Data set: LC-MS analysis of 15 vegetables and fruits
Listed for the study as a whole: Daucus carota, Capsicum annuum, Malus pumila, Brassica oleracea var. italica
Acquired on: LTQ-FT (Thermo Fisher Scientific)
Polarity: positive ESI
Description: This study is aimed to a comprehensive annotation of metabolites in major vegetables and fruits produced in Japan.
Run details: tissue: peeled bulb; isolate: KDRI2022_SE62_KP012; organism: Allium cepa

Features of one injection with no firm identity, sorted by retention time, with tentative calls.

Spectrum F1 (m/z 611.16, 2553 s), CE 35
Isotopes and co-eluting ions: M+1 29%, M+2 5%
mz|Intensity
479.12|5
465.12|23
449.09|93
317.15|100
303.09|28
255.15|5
Tentative composition C27H31O16+. This spectrum alone may not be enough to confirm it.

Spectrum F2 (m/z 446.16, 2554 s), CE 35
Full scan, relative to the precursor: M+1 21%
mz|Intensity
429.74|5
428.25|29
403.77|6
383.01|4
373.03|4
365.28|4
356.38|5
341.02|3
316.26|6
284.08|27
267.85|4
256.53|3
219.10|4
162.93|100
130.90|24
Tentative composition C19H28NO11+. This spectrum alone may not be enough to confirm it.

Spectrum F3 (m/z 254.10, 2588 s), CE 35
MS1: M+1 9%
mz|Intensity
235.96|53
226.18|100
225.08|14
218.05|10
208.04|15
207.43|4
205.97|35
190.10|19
Tentative composition C12H16NO5+. This spectrum alone may not be enough to confirm it.

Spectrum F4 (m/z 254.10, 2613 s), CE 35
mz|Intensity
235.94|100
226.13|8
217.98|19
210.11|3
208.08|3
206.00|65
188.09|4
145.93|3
Tentative composition C12H16NO5+. This spectrum alone may not be enough to confirm it.

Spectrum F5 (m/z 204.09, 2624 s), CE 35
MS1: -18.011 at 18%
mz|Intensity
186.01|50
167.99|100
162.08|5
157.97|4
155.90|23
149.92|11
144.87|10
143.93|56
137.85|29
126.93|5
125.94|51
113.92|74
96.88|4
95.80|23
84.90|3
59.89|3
Tentative composition C8H14NO5+. This spectrum alone may not be enough to confirm it.

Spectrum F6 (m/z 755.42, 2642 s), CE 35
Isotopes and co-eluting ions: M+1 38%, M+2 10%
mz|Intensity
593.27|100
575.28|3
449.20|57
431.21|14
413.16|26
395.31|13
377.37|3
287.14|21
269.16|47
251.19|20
Tentative composition C39H63O14+. This spectrum alone may not be enough to confirm it.

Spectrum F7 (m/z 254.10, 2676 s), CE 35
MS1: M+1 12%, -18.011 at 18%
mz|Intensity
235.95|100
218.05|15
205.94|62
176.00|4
Tentative composition C12H16NO5+. This spectrum alone may not be enough to confirm it.

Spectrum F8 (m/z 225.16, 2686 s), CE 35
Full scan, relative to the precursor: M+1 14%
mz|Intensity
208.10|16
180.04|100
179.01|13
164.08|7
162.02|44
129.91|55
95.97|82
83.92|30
Tentative composition C12H21N2O2+. This spectrum alone may not be enough to confirm it.
